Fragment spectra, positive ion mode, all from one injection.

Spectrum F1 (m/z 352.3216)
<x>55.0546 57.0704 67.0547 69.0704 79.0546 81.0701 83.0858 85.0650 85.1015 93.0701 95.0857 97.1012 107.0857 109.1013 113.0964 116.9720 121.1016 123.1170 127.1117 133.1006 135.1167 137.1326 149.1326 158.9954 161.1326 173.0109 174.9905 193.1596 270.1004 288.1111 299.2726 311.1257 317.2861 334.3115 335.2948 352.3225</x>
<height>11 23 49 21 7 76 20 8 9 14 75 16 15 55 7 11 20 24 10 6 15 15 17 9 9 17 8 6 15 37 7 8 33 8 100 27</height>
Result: C22H42NO2+; most likely C22H38O2 as [M+NH4]+. No structure assigned. Likely class: Fatty Acyls. (p = 0.89). RT 10.7 min.
Assigned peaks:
55.0546 C4H7+
57.0704 C4H9+
67.0547 C5H7+
69.0704 C5H9+
79.0546 C6H7+
81.0701 C6H9+
83.0858 C6H11+
85.0650 C5H9O+
85.1015 C6H13+
93.0701 C7H9+
95.0857 C7H11+
97.1012 C7H13+
107.0857 C8H11+
109.1013 C8H13+
113.0964 C7H13O+
121.1016 C9H13+
123.1170 C9H15+
127.1117 C8H15O+
133.1006 C10H13+
135.1167 C10H15+
137.1326 C10H17+
149.1326 C11H17+
161.1326 C12H17+
193.1596 C13H21O+
299.2726 C22H35+
334.3115 C22H40NO+
335.2948 C22H39O2+
352.3225 C22H42NO2+ (precursor)

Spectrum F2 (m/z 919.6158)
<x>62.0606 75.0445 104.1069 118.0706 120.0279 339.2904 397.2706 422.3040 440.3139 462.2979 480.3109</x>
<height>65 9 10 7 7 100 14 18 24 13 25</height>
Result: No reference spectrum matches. Formula: undetermined. By mass alone: 104.1069 C5H14NO+, 75.0445 C3H7O2+, 62.0606 C2H8NO+. RT 11.0 min.

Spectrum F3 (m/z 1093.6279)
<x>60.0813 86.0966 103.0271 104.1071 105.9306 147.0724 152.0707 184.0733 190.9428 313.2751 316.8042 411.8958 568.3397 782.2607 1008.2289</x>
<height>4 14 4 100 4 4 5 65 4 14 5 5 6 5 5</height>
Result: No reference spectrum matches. Formula: undetermined. By mass alone: 104.1071 C5H14NO+, 86.0966 C5H12N+. Often a marker: 104.1071 (choline); isomers are possible. RT 10.8 min.

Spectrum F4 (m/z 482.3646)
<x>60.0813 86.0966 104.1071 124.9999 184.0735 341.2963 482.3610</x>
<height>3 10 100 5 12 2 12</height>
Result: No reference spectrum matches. Formula: undetermined. By mass alone: 104.1071 C5H14NO+, 86.0966 C5H12N+. Often a marker: 104.1071 (choline); isomers are possible. RT 11.1 min.

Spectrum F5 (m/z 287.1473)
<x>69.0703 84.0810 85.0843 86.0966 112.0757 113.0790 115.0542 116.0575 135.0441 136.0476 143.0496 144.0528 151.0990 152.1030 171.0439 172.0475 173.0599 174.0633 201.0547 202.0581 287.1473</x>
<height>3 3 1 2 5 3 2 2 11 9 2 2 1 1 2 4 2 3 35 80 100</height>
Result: Ion formula probably C17H20NO3+. What was isolated is the M+1 isotope of that ion. RT 10.0 min.

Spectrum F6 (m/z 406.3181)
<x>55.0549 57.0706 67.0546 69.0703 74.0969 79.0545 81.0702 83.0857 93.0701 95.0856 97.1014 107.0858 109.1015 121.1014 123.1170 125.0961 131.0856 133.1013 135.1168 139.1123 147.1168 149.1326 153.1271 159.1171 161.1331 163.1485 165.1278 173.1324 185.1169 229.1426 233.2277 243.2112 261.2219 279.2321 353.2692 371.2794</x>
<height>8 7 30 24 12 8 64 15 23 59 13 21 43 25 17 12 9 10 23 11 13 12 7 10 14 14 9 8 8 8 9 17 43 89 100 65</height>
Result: C21H44NO6+; most likely C21H40O6 as [M+NH4]+. No structure assigned. This scan alone may not settle the call. (p = 0.73). RT 9.9 min.
Assigned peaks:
55.0549 C4H7+
57.0706 C4H9+
67.0546 C5H7+
69.0703 C5H9+
79.0545 C6H7+
81.0702 C6H9+
83.0857 C6H11+
93.0701 C7H9+
95.0856 C7H11+
97.1014 C7H13+
107.0858 C8H11+
109.1015 C8H13+
121.1014 C9H13+
123.1170 C9H15+
125.0961 C8H13O+
131.0856 C10H11+
133.1013 C10H13+
135.1168 C10H15+
139.1123 C9H15O+
147.1168 C11H15+
149.1326 C11H17+
153.1271 C10H17O+
159.1171 C12H15+
161.1331 C12H17+
163.1485 C12H19+
165.1278 C11H17O+
173.1324 C13H17+
185.1169 C10H17O3+
243.2112 C18H27+
261.2219 C18H29O+
279.2321 C18H31O2+
353.2692 C21H37O4+
371.2794 C21H39O5+

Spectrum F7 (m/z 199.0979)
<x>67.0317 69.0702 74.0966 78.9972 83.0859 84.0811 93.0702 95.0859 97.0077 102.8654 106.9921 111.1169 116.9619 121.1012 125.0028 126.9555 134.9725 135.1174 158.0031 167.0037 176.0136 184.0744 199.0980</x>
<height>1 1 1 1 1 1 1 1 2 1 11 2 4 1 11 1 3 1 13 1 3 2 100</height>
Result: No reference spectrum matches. Formula: undetermined. By mass alone: 121.1012 C9H13+, 111.1169 C8H15+, 95.0859 C7H11+, 83.0859 C6H11+, 69.0702 C5H9+. RT 1.2 min.

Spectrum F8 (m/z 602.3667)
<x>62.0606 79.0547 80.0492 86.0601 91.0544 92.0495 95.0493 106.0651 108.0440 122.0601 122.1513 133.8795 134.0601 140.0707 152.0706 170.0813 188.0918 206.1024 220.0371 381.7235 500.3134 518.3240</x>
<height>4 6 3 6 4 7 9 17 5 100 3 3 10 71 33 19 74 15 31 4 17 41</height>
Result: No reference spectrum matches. Ranked ion formulas (unconfirmed): C27H57NO11P+, score 0.17; C32H53NNaO8+, score 0.10. By mass alone: 170.0813 C8H12NO3+, 152.0706 C8H10NO2+, 140.0707 C7H10NO2+, 122.0601 C7H8NO+, 106.0651 C7H8N+, 95.0493 C6H7O+, 92.0495 C6H6N+, 86.0601 C4H8NO+, 79.0547 C6H7+. RT 10.9 min.

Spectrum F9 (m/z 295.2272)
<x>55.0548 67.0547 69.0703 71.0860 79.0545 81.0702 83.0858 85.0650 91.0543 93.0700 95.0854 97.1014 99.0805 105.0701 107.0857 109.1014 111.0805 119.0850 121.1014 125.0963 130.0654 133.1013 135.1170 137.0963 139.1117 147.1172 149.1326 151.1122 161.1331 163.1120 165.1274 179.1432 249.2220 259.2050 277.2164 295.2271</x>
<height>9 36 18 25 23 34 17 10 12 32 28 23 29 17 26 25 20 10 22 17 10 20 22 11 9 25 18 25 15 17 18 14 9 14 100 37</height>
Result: C18H31O3+; most likely C18H30O3 as [M+H]+. No structure assigned. (p = 0.96). RT 8.2 min.
Assigned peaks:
55.0548 C4H7+
67.0547 C5H7+
69.0703 C5H9+
71.0860 C5H11+
79.0545 C6H7+
81.0702 C6H9+
83.0858 C6H11+
85.0650 C5H9O+
91.0543 C7H7+
93.0700 C7H9+
95.0854 C7H11+
97.1014 C7H13+
99.0805 C6H11O+
105.0701 C8H9+
107.0857 C8H11+
109.1014 C8H13+
111.0805 C7H11O+
119.0850 C9H11+
121.1014 C9H13+
125.0963 C8H13O+
133.1013 C10H13+
135.1170 C10H15+
137.0963 C9H13O+
139.1117 C9H15O+
147.1172 C11H15+
149.1326 C11H17+
151.1122 C10H15O+
161.1331 C12H17+
163.1120 C11H15O+
165.1274 C11H17O+
179.1432 C12H19O+
249.2220 C17H29O+
259.2050 C18H27O+
277.2164 C18H29O2+
295.2271 C18H31O3+ (precursor)

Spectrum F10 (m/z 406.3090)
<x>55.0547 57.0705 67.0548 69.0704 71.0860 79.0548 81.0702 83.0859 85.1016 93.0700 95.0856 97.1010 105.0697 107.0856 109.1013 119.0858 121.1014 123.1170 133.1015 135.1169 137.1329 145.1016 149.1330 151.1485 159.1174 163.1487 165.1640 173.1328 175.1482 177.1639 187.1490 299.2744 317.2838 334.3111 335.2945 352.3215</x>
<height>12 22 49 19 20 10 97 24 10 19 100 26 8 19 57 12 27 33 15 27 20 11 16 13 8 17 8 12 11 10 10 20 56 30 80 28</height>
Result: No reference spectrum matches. Ranked ion formulas (unconfirmed): C21H45NO4P+, score 0.39. By mass alone: 173.1328 C13H17+, 165.1640 C12H21+, 163.1487 C12H19+, 159.1174 C12H15+, 151.1485 C11H19+, 149.1330 C11H17+, 145.1016 C11H13+, 137.1329 C10H17+, 135.1169 C10H15+, 133.1015 C10H13+, 123.1170 C9H15+, 121.1014 C9H13+, 119.0858 C9H11+, 109.1013 C8H13+, 107.0856 C8H11+, 105.0697 C8H9+, 97.1010 C7H13+, 95.0856 C7H11+, 93.0700 C7H9+, 85.1016 C6H13+, 83.0859 C6H11+, 81.0702 C6H9+, 79.0548 C6H7+, 71.0860 C5H11+, 69.0704 C5H9+, 67.0548 C5H7+, 57.0705 C4H9+, 55.0547 C4H7+. RT 11.3 min.

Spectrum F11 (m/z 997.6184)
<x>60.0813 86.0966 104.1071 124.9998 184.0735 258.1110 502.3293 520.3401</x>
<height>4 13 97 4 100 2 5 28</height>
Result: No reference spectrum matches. Formula: undetermined. By mass alone: 104.1071 C5H14NO+, 86.0966 C5H12N+. Often a marker: 104.1071 (choline); isomers are possible. RT 10.8 min.

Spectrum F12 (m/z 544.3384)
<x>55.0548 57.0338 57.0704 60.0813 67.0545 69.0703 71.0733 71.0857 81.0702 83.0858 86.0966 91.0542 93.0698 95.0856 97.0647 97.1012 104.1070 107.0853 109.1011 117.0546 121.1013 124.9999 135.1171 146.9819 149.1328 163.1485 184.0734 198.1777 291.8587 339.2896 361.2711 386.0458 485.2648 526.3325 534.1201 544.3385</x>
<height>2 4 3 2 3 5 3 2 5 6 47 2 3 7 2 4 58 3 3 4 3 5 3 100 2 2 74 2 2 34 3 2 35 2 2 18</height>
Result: C26H52NNaO7P+; most likely C26H52NO7P as [M+Na]+. No structure assigned. Likely class: Glycerophospholipids. (p = 0.80). RT 11.0 min.
Assigned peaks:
69.0703 C5H9+
81.0702 C6H9+
83.0858 C6H11+
86.0966 C5H12N+
95.0856 C7H11+
97.1012 C7H13+
104.1070 C5H14NO+
146.9819 C2H5NaO4P+
339.2896 C21H39O3+
485.2648 C23H43NaO7P+
544.3385 C26H52NNaO7P+ (precursor)

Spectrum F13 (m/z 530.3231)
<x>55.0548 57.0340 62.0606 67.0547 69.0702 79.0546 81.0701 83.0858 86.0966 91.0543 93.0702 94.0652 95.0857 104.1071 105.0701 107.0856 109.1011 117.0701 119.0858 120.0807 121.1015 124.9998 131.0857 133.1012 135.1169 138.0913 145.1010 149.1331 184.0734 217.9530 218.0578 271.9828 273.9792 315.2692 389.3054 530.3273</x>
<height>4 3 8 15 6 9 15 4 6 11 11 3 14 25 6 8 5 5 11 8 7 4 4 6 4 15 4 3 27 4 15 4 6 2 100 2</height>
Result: Ion formula probably C27H49NO7P+. Likely class: Glycerophospholipids. (p = 0.56). RT 11.0 min.
Assigned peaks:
62.0606 C2H8NO+
67.0547 C5H7+
69.0702 C5H9+
79.0546 C6H7+
81.0701 C6H9+
83.0858 C6H11+
86.0966 C5H12N+
91.0543 C7H7+
93.0702 C7H9+
95.0857 C7H11+
104.1071 C5H14NO+
105.0701 C8H9+
107.0856 C8H11+
109.1011 C8H13+
117.0701 C9H9+
119.0858 C9H11+
120.0807 C8H10N+
121.1015 C9H13+
131.0857 C10H11+
133.1012 C10H13+
138.0913 C8H12NO+
184.0734 C5H15NO4P+
218.0578 C8H13NO4P+
389.3054 C25H41O3+
530.3273 C27H49NO7P+ (precursor)

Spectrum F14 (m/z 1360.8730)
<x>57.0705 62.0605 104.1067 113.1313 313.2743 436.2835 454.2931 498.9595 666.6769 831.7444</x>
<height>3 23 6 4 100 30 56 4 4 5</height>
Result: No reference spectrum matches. Formula: undetermined. By mass alone: 104.1067 C5H14NO+, 62.0605 C2H8NO+. RT 10.9 min.

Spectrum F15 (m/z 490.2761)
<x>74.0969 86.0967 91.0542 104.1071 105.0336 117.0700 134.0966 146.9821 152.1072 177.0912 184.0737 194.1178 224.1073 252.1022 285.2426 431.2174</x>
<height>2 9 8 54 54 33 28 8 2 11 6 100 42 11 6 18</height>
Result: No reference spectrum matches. Ranked ion formulas (unconfirmed): C22H40N3O9+, score 0.34; C25H41NNaO7+, score 0.08. By mass alone: 134.0966 C9H12N+, 117.0700 C9H9+, 104.1071 C5H14NO+, 91.0542 C7H7+, 86.0967 C5H12N+. Often a marker: 104.1071 (choline); isomers are possible. RT 10.4 min.

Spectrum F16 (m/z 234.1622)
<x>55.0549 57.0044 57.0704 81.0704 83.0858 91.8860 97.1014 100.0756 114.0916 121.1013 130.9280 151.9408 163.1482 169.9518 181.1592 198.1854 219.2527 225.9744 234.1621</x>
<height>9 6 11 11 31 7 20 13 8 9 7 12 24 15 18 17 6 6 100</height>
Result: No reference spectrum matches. Formula: undetermined. Losses from the precursor: HCl to 198.1854. By mass alone: 163.1482 C12H19+, 121.1013 C9H13+, 114.0916 C6H12NO+, 100.0756 C5H10NO+, 97.1014 C7H13+, 83.0858 C6H11+, 81.0704 C6H9+, 57.0704 C4H9+, 55.0549 C4H7+. RT 10.5 min.

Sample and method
MS platform: Q Exactive
Sample: method: reverse phase C18, positive ESI, Q Exactive; extract: methanol-water 1:1; material: Mayonnaise
Project: Burger ingredients common human diet
